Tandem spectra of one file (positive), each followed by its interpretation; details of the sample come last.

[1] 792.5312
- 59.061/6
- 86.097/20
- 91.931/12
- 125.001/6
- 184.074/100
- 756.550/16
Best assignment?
Low-mass fragments fit 86.097 C5H12N+, 59.061 C2H7N2+. RT 8.9 min.

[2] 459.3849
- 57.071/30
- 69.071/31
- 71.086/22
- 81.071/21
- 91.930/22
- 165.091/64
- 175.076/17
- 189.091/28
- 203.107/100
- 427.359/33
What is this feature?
Neutral losses: CH4O to 427.359. Composition C30H51O3+; not identified further. A better scan would help confirm this. RT 8.9 min.

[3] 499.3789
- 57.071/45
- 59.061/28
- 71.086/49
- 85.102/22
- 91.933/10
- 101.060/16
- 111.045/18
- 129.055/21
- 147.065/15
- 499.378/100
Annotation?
Low-mass fragments fit 85.102 C6H13+, 71.086 C5H11+, 59.061 C2H7N2+, 57.071 C4H9+. RT 8.9 min.

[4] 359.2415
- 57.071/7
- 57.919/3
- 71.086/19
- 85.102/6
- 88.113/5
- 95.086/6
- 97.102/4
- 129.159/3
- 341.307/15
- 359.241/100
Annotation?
Likely formula C17H36O6 ([M+Na]+, ion C17H36NaO6+). Class: Organooxygen compounds. This ion alone may not settle the call. RT 9.0 min.

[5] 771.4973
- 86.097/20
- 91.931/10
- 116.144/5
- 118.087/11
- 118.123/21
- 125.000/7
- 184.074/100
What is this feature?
Low-mass fragments fit 118.123 C6H16NO+, 118.087 C5H12NO2+, 116.144 C7H18N+, 86.097 C5H12N+. RT 9.1 min.

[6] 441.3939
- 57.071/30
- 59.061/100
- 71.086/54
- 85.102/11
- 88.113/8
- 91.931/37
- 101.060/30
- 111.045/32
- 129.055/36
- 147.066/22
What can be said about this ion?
Likely formula C27H52O4 ([M+H]+, ion C27H53O4+). Class: Fatty Acyls. RT 9.1 min.
Chance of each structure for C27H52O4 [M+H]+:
- CCCCCCCCCCCCCOC(=O)CCCCC(=O)OCCCCCCCC (in silico): 0.14
- something else: 0.86

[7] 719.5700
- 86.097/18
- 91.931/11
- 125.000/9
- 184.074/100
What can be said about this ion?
Likely formula C39H79N2O7P ([M+H]+, ion C39H80N2O7P+). RT 9.2 min.

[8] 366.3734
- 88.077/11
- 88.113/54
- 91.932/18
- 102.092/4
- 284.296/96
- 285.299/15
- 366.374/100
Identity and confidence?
Likely formula C24H47NO ([M+H]+, ion C24H48NO+). RT 9.2 min.
Chance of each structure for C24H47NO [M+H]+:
- N-cyclohexyloctadecanamide, CCCCCCCCCCCCCCCCCC(=O)NC1CCCCC1: 0.30
- amylamine-C19:1, CCCCCCCCC=CCCCCCCCCC(=O)NCCCCC: 0.04
- something else: 0.66

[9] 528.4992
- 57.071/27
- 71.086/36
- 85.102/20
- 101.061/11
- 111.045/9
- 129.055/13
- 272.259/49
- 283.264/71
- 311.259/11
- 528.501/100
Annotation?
Best ion formula, uncertain: C32H66NO4+. RT 9.2 min.

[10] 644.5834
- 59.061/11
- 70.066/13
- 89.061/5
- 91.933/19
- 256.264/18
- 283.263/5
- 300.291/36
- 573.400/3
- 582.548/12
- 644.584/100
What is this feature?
Low-mass fragments fit 89.061 C4H9O2+, 70.066 C4H8N+, 59.061 C2H7N2+. RT 9.2 min.

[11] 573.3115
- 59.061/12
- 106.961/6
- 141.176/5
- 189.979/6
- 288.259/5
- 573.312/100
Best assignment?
Best ion formula, uncertain: C34H47NaO4P+. This ion alone may not settle the call. RT 9.2 min.

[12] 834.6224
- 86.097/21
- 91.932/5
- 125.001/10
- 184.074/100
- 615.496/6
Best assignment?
Likely formula C45H88NO10P ([M+H]+, ion C45H89NO10P+). Class: Glycerophospholipids. A better scan would help confirm this. RT 9.2 min.

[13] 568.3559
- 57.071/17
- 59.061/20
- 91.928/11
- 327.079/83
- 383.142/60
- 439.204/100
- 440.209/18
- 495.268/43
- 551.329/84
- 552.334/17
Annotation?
Neutral losses: NH3 to 551.329. Likely formula C34H47O4P ([M+NH4]+, ion C34H51NO4P+). Class: Organic phosphoric acids and derivatives. RT 9.2 min.
Chance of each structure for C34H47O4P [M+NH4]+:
- bis(2,4-ditert-butylphenyl) phenyl phosphate, CC(C)(C)c1ccc(OP(=O)(Oc2ccccc2)Oc2ccc(C(C)(C)C)cc2C(C)(C)C)c(C(C)(C)C)c1: 0.44
- CC(C)(C)c1ccc(OP(=O)(Oc2ccc(C(C)(C)C)cc2)Oc2ccc(C(C)(C)C)cc2C(C)(C)C)cc1 (in silico): 0.04
- something else: 0.52

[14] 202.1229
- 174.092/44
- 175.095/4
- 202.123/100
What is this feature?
Neutral losses: C2H4 to 174.092. [M+H]+ of C13H15NO; best candidate, uncertain: 6-ethoxy-2,4-dimethylquinoline, CCOc1ccc2nc(C)cc(C)c2c1. Class: Quinolines and derivatives. RT 9.3 min.
Chance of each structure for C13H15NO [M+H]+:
- 6-ethoxy-2,4-dimethylquinoline, CCOc1ccc2nc(C)cc(C)c2c1: 0.67
- something else: 0.33

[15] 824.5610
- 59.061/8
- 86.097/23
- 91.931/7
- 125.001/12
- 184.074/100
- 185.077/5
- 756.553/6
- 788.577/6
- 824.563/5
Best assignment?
A weak lead: PC 36:2, C44H84NO8P, [M+K]+. This ion alone may not settle the call. RT 9.4 min.

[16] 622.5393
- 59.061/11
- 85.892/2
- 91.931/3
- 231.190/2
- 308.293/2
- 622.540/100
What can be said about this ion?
Best ion formula, uncertain: C36H73NNaO5+. This ion alone may not settle the call. RT 9.4 min.

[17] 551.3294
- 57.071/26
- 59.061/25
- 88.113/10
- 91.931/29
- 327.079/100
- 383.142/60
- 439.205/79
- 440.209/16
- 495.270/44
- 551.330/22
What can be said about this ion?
Neutral losses: C4H8 to 495.270. [M+H]+ of C34H47O4P; best candidate, uncertain: bis(2,4-ditert-butylphenyl) phenyl phosphate, CC(C)(C)c1ccc(OP(=O)(Oc2ccccc2)Oc2ccc(C(C)(C)C)cc2C(C)(C)C)c(C(C)(C)C)c1. Class: Organic phosphoric acids and derivatives. RT 9.4 min.
Chance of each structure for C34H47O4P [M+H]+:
- bis(2,4-ditert-butylphenyl) phenyl phosphate, CC(C)(C)c1ccc(OP(=O)(Oc2ccccc2)Oc2ccc(C(C)(C)C)cc2C(C)(C)C)c(C(C)(C)C)c1: 0.67
- something else: 0.33

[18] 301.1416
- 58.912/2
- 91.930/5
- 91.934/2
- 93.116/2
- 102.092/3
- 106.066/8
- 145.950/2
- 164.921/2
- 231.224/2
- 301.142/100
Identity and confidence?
Low-mass fragments fit 106.066 C7H8N+. RT 9.4 min.

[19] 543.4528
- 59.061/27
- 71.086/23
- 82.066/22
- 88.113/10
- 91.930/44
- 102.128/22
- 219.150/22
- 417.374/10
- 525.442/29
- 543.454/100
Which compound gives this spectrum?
Low-mass fragments fit 102.128 C6H16N+, 88.113 C5H14N+, 82.066 C5H8N+, 71.086 C5H11+, 59.061 C2H7N2+. RT 9.5 min.

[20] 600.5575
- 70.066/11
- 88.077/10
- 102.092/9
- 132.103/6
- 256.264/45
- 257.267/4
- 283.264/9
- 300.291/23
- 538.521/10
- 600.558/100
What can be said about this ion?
A weak lead: Cer 36:0;O4, C36H73NO5, [M+H]+. A better scan would help confirm this. RT 9.5 min.

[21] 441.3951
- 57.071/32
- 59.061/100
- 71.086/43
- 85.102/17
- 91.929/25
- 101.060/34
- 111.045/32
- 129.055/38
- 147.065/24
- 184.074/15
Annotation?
Likely formula C27H52O4 ([M+H]+, ion C27H53O4+). Class: Fatty Acyls. RT 9.5 min.
Chance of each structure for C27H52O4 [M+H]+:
- CCCCCCCCCCCCCOC(=O)CCCCC(=O)OCCCCCCCC (in silico): 0.14
- something else: 0.86

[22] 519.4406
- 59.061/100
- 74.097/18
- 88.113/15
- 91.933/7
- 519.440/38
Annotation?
Best ion formula, uncertain: C31H60NaO4+. This ion alone may not settle the call. Much of the strong signal is not assigned to this ion. RT 9.5 min.

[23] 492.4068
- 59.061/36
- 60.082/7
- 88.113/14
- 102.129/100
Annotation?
Best ion formula, uncertain: C30H54NO4+. RT 9.5 min.

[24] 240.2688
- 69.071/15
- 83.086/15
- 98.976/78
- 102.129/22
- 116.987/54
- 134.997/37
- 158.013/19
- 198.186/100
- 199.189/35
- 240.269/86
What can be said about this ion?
Composition C16H34N+; not identified further. A better scan would help confirm this. Much of the strong signal is not assigned to this ion. RT 9.5 min.

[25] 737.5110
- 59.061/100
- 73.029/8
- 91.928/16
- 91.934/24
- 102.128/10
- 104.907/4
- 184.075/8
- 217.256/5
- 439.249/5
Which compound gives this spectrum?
Low-mass fragments fit 102.128 C6H16N+, 73.029 C3H5O2+, 59.061 C2H7N2+. RT 9.6 min.

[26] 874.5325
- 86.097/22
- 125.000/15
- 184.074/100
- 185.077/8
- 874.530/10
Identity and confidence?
Best ion formula, uncertain: C48H77NO11P+. Class: Glycerophospholipids. RT 9.7 min.

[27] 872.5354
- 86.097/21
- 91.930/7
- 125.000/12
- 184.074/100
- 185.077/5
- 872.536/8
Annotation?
Best ion formula, uncertain: C47H80NNaO10P+. This ion alone may not settle the call. RT 9.7 min.

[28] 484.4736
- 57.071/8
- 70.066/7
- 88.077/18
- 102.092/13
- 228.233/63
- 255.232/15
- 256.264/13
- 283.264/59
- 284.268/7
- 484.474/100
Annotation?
Best ion formula, uncertain: C30H62NO3+. RT 9.7 min.

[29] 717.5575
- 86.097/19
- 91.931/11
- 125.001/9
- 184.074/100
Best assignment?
Best ion formula, uncertain: C39H78N2O7P+. RT 9.7 min.

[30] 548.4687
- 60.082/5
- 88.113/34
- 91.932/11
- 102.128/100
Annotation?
Low-mass fragments fit 102.128 C6H16N+, 88.113 C5H14N+, 60.082 C3H10N+. Ranked ion formulas (unconfirmed): C34H62NO4+, score 0.66. RT 9.7 min.

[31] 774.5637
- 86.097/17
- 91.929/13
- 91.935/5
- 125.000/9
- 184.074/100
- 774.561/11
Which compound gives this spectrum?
Probably PC 34:2;O, C42H80NO9P, as [M+H]+. RT 9.7 min.

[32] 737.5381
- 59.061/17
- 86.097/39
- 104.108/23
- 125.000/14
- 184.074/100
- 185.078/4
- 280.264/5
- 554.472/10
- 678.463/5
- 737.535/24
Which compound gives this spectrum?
Low-mass fragments fit 104.108 C5H14NO+, 86.097 C5H12N+, 59.061 C2H7N2+. RT 9.8 min.

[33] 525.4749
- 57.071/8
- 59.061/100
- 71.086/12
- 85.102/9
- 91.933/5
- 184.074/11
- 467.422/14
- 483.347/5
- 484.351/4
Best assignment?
Low-mass fragments fit 85.102 C6H13+, 71.086 C5H11+, 59.061 C2H7N2+, 57.071 C4H9+. Ranked ion formulas (unconfirmed): C30H61N4O3+, score 0.18. RT 9.8 min.

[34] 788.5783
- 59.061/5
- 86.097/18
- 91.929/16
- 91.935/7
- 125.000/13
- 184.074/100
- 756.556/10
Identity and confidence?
Neutral losses: CH4O to 756.556. Best ion formula, uncertain: C43H83NO9P+. RT 9.8 min.

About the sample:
Species: Homo sapiens
Mass spectrometer: Q-Exactive
Study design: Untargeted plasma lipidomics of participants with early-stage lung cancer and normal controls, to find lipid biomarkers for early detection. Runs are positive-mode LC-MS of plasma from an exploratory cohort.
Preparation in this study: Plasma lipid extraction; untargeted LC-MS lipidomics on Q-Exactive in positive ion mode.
Method: positive mode LC-MS, Q-Exactive
Clinical group: normal control
Material: plasma
Title: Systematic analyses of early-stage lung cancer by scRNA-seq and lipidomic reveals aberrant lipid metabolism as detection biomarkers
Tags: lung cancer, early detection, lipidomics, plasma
